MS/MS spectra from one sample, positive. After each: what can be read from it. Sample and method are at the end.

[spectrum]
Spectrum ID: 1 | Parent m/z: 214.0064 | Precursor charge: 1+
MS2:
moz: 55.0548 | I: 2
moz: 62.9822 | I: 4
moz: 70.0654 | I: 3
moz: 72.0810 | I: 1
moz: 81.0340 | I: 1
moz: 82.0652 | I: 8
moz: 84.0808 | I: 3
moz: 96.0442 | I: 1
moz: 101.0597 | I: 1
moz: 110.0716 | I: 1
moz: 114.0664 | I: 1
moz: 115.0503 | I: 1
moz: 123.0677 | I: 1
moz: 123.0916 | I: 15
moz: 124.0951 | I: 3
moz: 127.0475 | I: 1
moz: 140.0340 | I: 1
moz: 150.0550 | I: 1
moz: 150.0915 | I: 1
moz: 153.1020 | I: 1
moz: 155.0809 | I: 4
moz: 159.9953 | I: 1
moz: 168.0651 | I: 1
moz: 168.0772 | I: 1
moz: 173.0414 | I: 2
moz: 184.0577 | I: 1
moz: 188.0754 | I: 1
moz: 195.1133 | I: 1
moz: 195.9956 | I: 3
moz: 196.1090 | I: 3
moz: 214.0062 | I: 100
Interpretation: Losses from the precursor: H2O to 195.9956. Formula: undetermined. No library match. Elutes at 0.3 min.

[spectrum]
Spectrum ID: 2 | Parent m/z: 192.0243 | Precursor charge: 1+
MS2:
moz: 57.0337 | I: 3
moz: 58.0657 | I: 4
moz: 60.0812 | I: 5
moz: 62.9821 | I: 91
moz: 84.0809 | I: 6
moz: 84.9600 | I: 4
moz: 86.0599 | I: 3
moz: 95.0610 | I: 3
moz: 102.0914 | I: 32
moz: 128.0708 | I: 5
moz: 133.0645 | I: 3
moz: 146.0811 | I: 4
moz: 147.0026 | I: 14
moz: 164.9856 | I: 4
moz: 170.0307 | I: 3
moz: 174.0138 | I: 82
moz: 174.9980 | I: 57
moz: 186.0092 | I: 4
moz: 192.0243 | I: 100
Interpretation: Losses from the precursor: NH3 to 174.9980, H2O to 174.0138, CH3NO to 147.0026, C5H7NO3 to 62.9821. Formula: undetermined. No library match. Elutes at 0.3 min.

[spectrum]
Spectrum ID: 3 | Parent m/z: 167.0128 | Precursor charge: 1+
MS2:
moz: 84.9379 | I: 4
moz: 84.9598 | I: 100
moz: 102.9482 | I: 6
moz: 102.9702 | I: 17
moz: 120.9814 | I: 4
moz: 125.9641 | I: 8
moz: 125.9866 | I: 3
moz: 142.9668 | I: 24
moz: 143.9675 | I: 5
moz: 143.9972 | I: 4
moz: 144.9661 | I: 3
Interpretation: Likely inorganic or metal-containing ion. (p = 0.80). Elutes at 0.1 min.

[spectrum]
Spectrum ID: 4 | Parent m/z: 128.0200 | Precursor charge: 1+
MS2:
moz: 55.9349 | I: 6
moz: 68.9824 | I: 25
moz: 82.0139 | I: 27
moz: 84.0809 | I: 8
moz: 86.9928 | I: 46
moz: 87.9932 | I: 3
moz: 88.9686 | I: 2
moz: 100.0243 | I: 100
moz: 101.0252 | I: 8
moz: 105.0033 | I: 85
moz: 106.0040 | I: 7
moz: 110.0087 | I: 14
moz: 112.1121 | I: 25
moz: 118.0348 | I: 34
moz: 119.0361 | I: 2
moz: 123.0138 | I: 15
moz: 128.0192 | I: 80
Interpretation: Likely magnesium adduct ion: MgC3H6NO3+. (p = 0.73). Elutes at 0.2 min.

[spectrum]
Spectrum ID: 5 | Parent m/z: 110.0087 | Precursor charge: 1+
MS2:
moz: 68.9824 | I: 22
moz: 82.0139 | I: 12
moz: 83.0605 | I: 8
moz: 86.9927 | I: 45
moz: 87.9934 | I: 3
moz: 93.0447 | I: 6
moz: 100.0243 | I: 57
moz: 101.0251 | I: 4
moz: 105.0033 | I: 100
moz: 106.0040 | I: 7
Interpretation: Likely magnesium adduct ion: MgC3H4NO2+. (p = 0.96). Elutes at 0.2 min.

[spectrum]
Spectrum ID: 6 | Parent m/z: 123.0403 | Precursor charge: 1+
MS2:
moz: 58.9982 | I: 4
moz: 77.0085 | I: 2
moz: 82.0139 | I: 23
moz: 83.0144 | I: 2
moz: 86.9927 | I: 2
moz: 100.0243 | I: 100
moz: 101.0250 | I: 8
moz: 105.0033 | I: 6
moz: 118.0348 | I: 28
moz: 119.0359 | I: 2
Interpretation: Likely magnesium adduct ion: MgC4H7N2O+. (p = 0.89). Elutes at 0.2 min.

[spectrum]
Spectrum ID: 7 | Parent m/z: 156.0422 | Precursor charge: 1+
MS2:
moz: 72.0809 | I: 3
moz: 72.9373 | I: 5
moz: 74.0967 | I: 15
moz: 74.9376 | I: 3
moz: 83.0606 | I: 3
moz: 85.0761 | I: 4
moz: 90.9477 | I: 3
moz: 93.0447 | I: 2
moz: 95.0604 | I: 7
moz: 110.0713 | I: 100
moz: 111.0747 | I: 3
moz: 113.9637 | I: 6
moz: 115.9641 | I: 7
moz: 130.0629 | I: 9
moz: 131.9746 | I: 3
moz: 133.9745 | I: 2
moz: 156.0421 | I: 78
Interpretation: Likely inorganic or metal-containing ion. This scan alone may not settle the call. (p = 0.78). Elutes at 0.2 min.

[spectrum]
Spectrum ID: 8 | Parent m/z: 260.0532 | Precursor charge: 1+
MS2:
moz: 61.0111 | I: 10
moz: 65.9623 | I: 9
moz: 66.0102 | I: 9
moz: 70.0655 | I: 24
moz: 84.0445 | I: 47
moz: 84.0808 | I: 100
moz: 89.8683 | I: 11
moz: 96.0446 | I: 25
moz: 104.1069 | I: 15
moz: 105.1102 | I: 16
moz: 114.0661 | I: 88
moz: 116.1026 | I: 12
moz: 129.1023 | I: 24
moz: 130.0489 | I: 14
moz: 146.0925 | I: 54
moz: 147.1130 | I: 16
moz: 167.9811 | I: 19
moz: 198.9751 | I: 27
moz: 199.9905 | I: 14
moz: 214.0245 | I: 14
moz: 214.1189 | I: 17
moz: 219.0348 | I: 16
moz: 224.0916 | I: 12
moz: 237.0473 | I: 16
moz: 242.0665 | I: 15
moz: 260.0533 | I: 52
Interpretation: Tentative composition C11H11NNaO5+. This ion alone may not settle the call. Elutes at 0.3 min.

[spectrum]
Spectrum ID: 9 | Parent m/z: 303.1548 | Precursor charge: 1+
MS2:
moz: 70.0652 | I: 5 | label: C4H8N+
moz: 84.0809 | I: 10 | label: C5H10N+
moz: 112.8956 | I: 12
moz: 114.0659 | I: 3
moz: 123.0915 | I: 10 | label: C7H11N2+
moz: 195.1125 | I: 2
moz: 213.1232 | I: 61 | label: C10H17N2O3+ (loss of C3H6O3)
moz: 214.1271 | I: 4
moz: 229.9796 | I: 2
moz: 245.9536 | I: 2
moz: 285.1456 | I: 2
moz: 288.1302 | I: 1
moz: 303.1544 | I: 100 | label: precursor
Interpretation: Tentative composition C13H23N2O6+. This ion alone may not settle the call. (p = 0.57). Elutes at 0.3 min.

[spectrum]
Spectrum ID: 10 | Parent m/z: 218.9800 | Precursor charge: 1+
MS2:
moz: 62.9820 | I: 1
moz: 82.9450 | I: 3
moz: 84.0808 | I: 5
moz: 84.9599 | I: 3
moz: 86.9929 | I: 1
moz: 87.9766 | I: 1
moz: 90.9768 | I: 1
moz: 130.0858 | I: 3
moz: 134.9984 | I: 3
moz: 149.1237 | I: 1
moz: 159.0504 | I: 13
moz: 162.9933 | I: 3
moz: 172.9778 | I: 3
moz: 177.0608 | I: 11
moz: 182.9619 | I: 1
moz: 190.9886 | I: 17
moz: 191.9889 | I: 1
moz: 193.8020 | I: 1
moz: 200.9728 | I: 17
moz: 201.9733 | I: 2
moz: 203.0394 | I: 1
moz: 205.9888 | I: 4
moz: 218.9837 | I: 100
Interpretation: Likely inorganic or metal-containing ion. This scan alone may not settle the call. (p = 0.78). Elutes at 0.2 min.

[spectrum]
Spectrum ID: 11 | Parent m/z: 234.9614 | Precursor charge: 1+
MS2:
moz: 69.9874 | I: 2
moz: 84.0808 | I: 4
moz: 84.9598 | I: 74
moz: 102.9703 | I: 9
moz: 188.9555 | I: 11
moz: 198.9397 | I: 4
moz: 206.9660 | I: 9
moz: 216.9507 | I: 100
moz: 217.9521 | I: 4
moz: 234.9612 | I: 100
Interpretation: Likely inorganic or metal-containing ion. (p = 0.80). Elutes at 0.2 min.

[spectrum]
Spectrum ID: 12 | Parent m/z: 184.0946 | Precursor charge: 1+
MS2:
moz: 64.9164 | I: 2
moz: 70.0654 | I: 11 | label: C4H8N+
moz: 79.9216 | I: 3
moz: 82.0653 | I: 3
moz: 84.0446 | I: 4 | label: C4H6NO+
moz: 84.0808 | I: 5 | label: C5H10N+
moz: 84.9596 | I: 3
moz: 86.0967 | I: 3
moz: 87.0441 | I: 6 | label: C4H7O2+ (loss of C3H8NNaO)
moz: 95.0605 | I: 4
moz: 96.0444 | I: 24 | label: C5H6NO+ (loss of C2H9NaO2)
moz: 97.0474 | I: 4
moz: 110.0602 | I: 4 | label: C6H8NO+ (loss of CH7NaO2)
moz: 112.0399 | I: 3
moz: 112.0870 | I: 4
moz: 114.0548 | I: 12 | label: C5H8NO2+ (loss of C2H7NaO)
moz: 114.0912 | I: 26 | label: C6H12NO+ (loss of CH3NaO2)
moz: 119.0187 | I: 5
moz: 122.0597 | I: 3
moz: 123.0917 | I: 19
moz: 124.9994 | I: 3
moz: 125.0210 | I: 100 | label: C4H6NaO3+ (loss of C3H9N)
moz: 125.0719 | I: 3
moz: 128.0191 | I: 4
moz: 138.0549 | I: 15
moz: 138.0662 | I: 56
moz: 139.0867 | I: 5
moz: 140.0345 | I: 18
moz: 143.0190 | I: 14
moz: 154.0502 | I: 5
moz: 161.0293 | I: 4
moz: 166.0499 | I: 19
moz: 166.0623 | I: 20
moz: 166.0982 | I: 4
moz: 167.0809 | I: 3
moz: 184.0954 | I: 80 | label: precursor
Interpretation: Tentatively Carnitine, C[N+](C)(C)CC(O)CC(=O)O (C7H15NO3, [M+Na]+). (p = 0.54). Elutes at 0.3 min.
Chance of each structure for C7H16NO3 [M+Na]+: Carnitine, C[N+](C)(C)CC(O)CC(=O)O (0.54) | none of these (0.46)

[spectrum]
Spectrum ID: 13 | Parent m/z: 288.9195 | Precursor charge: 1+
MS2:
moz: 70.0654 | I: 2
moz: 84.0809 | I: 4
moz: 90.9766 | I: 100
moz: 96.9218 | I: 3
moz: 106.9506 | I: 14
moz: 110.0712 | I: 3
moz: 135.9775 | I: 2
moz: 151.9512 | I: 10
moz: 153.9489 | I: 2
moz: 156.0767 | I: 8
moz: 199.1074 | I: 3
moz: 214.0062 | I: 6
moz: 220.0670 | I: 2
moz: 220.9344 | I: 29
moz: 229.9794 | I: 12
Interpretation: Likely inorganic or metal-containing ion. (p = 0.80). Elutes at 0.2 min.

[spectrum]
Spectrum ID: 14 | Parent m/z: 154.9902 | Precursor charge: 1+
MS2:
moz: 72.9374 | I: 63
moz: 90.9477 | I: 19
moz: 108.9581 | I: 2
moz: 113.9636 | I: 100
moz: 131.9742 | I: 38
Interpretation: Likely inorganic or metal-containing ion. (p = 0.80). Elutes at 0.1 min.

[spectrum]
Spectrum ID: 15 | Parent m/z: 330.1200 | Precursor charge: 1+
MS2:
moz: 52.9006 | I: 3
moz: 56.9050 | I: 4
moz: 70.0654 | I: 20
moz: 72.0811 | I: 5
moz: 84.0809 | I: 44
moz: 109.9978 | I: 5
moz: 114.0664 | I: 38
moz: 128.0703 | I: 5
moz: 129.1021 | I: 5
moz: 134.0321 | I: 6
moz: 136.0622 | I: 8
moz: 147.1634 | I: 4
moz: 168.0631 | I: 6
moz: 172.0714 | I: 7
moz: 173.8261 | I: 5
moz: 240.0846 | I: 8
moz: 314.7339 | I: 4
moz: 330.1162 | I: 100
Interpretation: Formula candidates: C15H16N5O4+ (70% of fragment height). If right, neutral C15H15N5O4, [M+H]+. Assuming C15H16N5O4+: fragment formulas: 172.0714 C6H10N3O3+, 136.0622 C5H6N5+, 128.0703 C6H10NO2+, 114.0664 C4H8N3O+, 109.9978 C3N3O2+, 84.0809 C5H10N+, 72.0811 C4H10N+, 70.0654 C4H8N+. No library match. Elutes at 0.3 min.

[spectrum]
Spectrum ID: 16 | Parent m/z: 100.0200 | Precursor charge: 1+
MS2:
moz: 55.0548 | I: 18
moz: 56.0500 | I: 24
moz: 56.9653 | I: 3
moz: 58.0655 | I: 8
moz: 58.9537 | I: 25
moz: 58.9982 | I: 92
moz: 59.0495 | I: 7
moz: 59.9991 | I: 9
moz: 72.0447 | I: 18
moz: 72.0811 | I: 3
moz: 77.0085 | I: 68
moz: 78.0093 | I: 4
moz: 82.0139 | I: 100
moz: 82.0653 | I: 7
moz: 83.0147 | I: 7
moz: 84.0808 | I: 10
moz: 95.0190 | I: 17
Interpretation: Formula: undetermined. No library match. Elutes at 0.2 min.

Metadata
Organism: Rattus
Acquired on: Q Exactive
Preparation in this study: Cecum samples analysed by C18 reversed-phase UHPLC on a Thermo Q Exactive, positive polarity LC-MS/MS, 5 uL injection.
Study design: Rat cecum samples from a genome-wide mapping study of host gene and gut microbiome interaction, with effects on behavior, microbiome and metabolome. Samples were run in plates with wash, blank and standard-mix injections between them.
Material: cecum
Method: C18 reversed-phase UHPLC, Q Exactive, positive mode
Study: SEED - Rat Cecum
Repository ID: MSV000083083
